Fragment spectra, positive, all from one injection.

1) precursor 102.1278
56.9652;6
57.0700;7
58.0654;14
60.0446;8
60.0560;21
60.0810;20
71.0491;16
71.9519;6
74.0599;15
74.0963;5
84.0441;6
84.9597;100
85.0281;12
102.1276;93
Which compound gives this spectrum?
Likely formula C6H15N ([M+H]+, ion C6H16N+). Retention time: 7.9 min.

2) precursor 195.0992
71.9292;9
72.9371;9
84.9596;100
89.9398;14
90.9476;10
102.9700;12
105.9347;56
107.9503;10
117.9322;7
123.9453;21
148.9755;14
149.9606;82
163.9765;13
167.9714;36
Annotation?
Reads as inorganic or metal-containing ion. Retention time: 7.9 min.

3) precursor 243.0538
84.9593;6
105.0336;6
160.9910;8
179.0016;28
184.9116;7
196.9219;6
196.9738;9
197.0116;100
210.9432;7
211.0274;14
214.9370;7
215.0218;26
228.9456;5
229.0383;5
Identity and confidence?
Reads as metal adduct ion. Retention time: 7.9 min.

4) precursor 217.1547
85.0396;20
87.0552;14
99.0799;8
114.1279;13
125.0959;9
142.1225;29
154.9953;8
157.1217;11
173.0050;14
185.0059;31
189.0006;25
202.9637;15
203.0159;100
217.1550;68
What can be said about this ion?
Ion formula probably C10H21N2O3+. A better scan would help confirm this. Retention time: 7.9 min.

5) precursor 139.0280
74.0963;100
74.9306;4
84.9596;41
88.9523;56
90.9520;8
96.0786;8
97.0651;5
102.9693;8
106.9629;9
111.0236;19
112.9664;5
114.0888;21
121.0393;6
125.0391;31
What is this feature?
No formula scored well. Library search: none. Retention time: 7.9 min.

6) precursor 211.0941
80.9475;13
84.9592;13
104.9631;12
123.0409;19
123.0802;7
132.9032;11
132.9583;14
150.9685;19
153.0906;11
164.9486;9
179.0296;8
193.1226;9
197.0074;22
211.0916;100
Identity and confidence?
No formula scored well. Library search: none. Retention time: 7.9 min.

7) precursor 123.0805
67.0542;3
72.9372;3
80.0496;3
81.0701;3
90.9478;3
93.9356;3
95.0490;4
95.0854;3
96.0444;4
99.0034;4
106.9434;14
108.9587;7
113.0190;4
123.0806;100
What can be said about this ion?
Likely formula C8H10O ([M+H]+, ion C8H11O+). Retention time: 7.9 min.

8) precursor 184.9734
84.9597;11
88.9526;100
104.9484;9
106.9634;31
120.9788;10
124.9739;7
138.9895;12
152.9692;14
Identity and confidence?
Reads as inorganic or metal-containing ion. Retention time: 7.9 min.

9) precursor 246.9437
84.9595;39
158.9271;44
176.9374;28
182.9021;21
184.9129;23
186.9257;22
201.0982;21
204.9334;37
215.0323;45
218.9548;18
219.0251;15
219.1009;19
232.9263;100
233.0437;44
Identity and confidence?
Reads as inorganic or metal-containing ion. Retention time: 7.9 min.

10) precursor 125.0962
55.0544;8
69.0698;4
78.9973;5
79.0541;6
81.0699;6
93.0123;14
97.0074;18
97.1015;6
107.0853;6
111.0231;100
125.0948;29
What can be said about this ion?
The ion is C8H13O+. Much of the strong signal is not assigned to this ion. Retention time: 7.9 min.

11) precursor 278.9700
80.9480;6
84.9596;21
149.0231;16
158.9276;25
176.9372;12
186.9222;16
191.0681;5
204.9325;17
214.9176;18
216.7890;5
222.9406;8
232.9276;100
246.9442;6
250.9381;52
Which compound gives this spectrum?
Reads as inorganic or metal-containing ion. Retention time: 8.0 min.

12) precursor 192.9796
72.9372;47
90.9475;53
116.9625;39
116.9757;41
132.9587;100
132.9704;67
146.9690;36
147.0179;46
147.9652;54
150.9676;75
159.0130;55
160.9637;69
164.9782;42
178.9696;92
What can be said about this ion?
Reads as inorganic or metal-containing ion. Retention time: 8.0 min.

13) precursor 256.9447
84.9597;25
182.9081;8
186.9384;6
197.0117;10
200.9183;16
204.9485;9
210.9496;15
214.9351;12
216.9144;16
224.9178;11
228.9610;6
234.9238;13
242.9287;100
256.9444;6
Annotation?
Reads as inorganic or metal-containing ion. Retention time: 8.0 min.

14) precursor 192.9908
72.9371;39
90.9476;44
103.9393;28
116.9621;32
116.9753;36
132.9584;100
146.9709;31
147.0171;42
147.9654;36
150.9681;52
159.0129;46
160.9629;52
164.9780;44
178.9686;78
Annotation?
Reads as inorganic or metal-containing ion. Retention time: 8.0 min.

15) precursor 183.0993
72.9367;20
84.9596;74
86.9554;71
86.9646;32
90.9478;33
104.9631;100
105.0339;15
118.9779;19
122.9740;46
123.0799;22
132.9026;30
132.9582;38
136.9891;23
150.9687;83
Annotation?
Reads as inorganic or metal-containing ion. Retention time: 8.0 min.

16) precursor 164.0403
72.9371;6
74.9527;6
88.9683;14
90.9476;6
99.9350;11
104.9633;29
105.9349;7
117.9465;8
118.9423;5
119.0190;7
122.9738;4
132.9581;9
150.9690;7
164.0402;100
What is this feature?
Reads as inorganic or metal-containing ion. Retention time: 8.0 min.

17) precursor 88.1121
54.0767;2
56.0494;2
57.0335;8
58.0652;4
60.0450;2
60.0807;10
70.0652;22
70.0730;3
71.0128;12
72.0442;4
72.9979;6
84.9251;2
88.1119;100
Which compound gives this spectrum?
Likely formula C5H13N ([M+H]+, ion C5H14N+). Retention time: 8.0 min.

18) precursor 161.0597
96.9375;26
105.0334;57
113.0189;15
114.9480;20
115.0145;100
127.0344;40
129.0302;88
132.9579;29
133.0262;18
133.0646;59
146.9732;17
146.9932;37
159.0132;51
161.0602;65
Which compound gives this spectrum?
Ion formula probably C10H9O2+. Much of the strong signal is not assigned to this ion. Retention time: 8.0 min.

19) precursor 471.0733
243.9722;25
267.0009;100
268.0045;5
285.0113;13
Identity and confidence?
Reads as siloxane background ion. Retention time: 8.0 min.

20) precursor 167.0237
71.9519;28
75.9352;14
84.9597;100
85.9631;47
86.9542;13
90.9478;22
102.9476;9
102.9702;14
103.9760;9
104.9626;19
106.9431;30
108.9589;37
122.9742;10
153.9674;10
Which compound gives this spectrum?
Reads as inorganic or metal-containing ion. Retention time: 8.0 min.

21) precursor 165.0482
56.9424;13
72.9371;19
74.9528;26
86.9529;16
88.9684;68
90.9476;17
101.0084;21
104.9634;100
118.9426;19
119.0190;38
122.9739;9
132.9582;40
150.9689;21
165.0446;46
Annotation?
Reads as inorganic or metal-containing ion. Retention time: 8.0 min.

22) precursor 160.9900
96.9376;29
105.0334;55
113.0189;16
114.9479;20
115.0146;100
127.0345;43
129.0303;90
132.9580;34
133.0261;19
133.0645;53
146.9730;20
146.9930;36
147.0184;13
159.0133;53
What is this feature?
Probably not a sample metabolite as such: magnesium adduct ion, MgC7H5OS+. Retention time: 8.1 min.

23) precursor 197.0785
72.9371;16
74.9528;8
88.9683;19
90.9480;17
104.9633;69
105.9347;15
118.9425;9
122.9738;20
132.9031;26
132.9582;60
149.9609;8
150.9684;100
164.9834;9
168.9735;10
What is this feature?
Reads as inorganic or metal-containing ion. Retention time: 8.1 min.

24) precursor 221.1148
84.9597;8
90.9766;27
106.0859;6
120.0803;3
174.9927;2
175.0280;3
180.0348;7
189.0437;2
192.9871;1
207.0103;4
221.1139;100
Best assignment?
No formula scored well. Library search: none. Retention time: 8.1 min.

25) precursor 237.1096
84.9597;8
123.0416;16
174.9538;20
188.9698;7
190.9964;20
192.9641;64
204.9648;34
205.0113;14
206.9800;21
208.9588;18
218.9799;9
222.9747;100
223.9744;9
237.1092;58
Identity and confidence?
Reads as inorganic or metal-containing ion. Retention time: 8.1 min.

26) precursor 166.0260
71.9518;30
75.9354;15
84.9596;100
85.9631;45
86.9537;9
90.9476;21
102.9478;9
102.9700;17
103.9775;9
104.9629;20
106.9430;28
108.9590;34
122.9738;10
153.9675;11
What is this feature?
Reads as inorganic or metal-containing ion. Retention time: 8.1 min.

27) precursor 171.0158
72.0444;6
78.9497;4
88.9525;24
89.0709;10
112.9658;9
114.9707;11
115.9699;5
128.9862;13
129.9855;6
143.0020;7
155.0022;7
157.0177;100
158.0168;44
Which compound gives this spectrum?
No formula scored well. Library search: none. Retention time: 8.1 min.

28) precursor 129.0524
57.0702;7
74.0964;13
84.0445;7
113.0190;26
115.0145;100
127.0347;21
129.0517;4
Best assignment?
Probably not a sample metabolite as such: magnesium adduct ion, MgC6H10Na+. Retention time: 8.1 min.

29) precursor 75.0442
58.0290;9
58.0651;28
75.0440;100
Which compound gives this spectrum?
Likely formula C3H6O2 ([M+H]+, ion C3H7O2+). Retention time: 8.1 min.

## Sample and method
Source: Mus musculus
Mass spectrometer: Q Exactive HF
Material: pancreatic islets
Dataset: Metabolomics Workbench ST001314 - GNPS Metabolomic Profiles of Pancreatic b-Cells and Islets Exposed to Arsenic, Islets (part-II)
